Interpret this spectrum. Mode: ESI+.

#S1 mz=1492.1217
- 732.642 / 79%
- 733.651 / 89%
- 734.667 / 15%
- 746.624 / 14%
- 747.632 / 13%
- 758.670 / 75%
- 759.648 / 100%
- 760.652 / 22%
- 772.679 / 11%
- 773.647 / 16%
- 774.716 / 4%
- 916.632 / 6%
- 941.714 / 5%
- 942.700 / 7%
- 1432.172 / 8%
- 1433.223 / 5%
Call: Tentative composition C82H161N2O16P2+. This ion alone may not settle the call. Much of the strong signal is not assigned to this ion. Observed at 51.6 min.

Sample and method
Organism or sample type: Homo sapiens
Instrument: LTQ Orbitrap Velos
Run details: strain: Calu-3; treatment: pandemic H1N1 influenza virus (Cal04); time: 24 h; extract: MPLEx chloroform/methanol, organic phase (lipids); material: cultured lung cells, lipid extract; method: lipidomics LC-MS/MS, positive mode, C18 column, LTQ Orbitrap Velos
Dataset: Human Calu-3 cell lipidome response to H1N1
Keywords: omics, lipidomics, H7N9
